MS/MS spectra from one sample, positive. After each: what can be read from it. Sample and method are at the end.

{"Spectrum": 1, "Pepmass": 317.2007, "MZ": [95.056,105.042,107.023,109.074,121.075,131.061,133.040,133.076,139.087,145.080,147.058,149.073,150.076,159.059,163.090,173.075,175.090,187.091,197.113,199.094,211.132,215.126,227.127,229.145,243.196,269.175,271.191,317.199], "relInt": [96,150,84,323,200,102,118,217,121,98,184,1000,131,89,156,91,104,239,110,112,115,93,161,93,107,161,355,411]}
Fragments with one fitting formula: 139.087 C7H11N2O+, 131.061 C8H7N2+. No formula scored well. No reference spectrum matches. RT = 5.0 min

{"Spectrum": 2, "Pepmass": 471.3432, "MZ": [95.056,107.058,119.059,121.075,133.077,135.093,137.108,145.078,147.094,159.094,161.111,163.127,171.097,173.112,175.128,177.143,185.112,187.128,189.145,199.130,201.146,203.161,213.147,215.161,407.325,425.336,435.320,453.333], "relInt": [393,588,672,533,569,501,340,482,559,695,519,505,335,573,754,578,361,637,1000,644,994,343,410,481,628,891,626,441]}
Precursor loses H2O to 453.333, CH2O2 to 425.336. No formula scored well. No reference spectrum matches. RT = 5.0 min

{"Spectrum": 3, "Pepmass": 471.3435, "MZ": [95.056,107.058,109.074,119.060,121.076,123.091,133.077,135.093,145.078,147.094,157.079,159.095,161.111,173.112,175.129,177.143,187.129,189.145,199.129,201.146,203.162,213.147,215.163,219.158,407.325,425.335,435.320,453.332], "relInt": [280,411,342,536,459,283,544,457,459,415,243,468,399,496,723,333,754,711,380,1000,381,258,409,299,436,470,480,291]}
Precursor loses H2O to 453.332. Fragments with one fitting formula: 123.091 C7H11N2+, 121.076 C7H9N2+. No formula scored well. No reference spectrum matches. RT = 5.0 min

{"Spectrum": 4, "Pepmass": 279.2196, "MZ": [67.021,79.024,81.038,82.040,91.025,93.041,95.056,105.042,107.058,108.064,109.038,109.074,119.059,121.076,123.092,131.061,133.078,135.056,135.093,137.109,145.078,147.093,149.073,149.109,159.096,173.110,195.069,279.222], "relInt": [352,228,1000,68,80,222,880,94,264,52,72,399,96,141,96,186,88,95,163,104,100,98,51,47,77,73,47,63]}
Fragments with one fitting formula: 123.092 C7H11N2+, 121.076 C7H9N2+. No formula scored well. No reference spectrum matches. RT = 5.1 min

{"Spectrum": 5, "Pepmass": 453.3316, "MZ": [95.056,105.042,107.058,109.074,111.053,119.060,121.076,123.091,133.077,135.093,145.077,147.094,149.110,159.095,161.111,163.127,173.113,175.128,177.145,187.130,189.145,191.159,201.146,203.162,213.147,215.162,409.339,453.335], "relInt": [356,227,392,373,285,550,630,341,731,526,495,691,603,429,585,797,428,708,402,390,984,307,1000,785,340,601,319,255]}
Fragments with one fitting formula: 121.076 C7H9N2+, 119.060 C7H7N2+. No formula scored well. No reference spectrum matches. RT = 5.1 min

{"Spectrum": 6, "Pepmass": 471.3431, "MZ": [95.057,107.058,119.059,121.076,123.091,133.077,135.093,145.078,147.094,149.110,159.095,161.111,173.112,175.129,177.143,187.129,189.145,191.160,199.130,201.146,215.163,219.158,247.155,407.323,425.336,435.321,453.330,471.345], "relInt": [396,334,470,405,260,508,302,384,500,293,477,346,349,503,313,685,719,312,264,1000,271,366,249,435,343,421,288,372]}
Precursor loses 2 H2O to 435.321, CH2O2 to 425.336. Fragments with one fitting formula: 121.076 C7H9N2+. No formula scored well. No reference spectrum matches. RT = 5.1 min

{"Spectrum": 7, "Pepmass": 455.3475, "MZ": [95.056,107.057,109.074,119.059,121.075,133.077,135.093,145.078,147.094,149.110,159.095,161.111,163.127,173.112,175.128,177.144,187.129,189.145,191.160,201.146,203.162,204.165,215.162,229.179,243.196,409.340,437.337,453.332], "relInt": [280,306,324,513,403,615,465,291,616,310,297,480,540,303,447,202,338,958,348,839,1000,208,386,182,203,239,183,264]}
Precursor loses H2O to 437.337. No formula scored well. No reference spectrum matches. RT = 5.1 min

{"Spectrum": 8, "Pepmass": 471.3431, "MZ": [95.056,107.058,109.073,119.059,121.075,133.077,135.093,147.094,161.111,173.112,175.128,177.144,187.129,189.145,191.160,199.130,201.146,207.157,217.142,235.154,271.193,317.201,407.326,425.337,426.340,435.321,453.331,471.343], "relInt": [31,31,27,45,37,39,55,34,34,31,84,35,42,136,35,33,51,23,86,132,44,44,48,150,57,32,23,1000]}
Precursor loses H2O to 453.331, 2 H2O to 435.321, CH2O2 to 425.337, CH2O2 + H2O to 407.326. No formula scored well. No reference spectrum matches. RT = 5.1 min

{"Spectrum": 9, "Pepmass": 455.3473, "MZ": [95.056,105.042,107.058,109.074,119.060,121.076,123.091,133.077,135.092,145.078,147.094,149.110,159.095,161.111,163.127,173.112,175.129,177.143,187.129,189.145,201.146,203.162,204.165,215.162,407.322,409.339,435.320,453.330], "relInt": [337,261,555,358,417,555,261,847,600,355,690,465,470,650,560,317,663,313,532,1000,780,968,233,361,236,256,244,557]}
Fragments with one fitting formula: 121.076 C7H9N2+, 119.060 C7H7N2+. No formula scored well. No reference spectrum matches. RT = 5.1 min

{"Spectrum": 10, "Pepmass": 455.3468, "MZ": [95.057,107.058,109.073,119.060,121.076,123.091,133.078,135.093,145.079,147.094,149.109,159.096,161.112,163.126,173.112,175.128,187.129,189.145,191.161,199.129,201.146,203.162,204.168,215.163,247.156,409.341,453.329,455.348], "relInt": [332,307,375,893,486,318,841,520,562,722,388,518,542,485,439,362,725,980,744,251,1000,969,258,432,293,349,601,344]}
Precursor loses CH2O2 to 409.341. Fragments with one fitting formula: 121.076 C7H9N2+. No formula scored well. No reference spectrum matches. RT = 5.1 min

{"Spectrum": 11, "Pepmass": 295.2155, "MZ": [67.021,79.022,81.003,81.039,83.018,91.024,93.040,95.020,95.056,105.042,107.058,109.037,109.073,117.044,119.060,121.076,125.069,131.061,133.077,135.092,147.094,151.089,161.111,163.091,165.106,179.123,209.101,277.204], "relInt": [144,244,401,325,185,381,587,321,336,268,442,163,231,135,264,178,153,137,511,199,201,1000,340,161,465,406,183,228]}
Precursor loses H2O to 277.204. Fragments with one fitting formula: 135.092 C8H11N2+, 131.061 C8H7N2+, 121.076 C7H9N2+, 117.044 C7H5N2+. No formula scored well. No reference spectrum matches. RT = 5.2 min

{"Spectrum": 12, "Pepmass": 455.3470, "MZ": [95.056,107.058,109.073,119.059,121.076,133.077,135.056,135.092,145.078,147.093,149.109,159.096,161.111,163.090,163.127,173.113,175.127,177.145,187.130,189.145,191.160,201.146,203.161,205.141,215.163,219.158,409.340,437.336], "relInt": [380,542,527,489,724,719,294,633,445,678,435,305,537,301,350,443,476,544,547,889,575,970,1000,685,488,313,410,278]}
Precursor loses H2O to 437.336, CH2O2 to 409.340. Fragments with one fitting formula: 121.076 C7H9N2+. No formula scored well. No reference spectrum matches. RT = 5.2 min

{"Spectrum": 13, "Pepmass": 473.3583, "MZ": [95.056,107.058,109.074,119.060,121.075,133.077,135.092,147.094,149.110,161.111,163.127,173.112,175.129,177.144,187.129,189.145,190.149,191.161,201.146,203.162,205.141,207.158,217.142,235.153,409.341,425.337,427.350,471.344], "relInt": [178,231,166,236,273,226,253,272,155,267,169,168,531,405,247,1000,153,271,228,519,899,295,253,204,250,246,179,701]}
Precursor loses CH2O2 + H2O to 409.341. Fragments with one fitting formula: 135.092 C8H11N2+. No formula scored well. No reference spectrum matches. RT = 5.2 min

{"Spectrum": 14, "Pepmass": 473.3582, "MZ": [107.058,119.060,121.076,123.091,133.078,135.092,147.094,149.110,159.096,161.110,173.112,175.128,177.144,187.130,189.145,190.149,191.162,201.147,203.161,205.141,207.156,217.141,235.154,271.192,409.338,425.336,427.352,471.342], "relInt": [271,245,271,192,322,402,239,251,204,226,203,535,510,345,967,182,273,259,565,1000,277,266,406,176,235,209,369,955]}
Precursor loses CH2O2 to 427.352. Fragments with one fitting formula: 121.076 C7H9N2+. No formula scored well. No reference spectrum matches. RT = 5.2 min

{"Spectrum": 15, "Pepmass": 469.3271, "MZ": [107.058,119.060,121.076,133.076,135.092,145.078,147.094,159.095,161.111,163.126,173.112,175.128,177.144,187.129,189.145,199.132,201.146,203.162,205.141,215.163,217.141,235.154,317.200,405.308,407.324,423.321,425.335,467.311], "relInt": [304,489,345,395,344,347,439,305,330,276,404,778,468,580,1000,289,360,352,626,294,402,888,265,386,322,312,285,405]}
Precursor loses CH2O2 to 423.321. Fragments with one fitting formula: 135.092 C8H11N2+, 121.076 C7H9N2+. No formula scored well. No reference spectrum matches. RT = 5.3 min

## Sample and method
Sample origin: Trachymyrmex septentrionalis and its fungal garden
Mass spectrometer: impact HD
This injection: latitude and longitude as deposited: 39.92 N, 74.52 W; extract: dichloromethane:methanol 2:1; material: fungus garden
Data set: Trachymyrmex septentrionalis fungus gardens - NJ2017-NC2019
Tags: Trachymyrmex septentrionalis, Fungus garden, Fungus-growing ants
MassIVE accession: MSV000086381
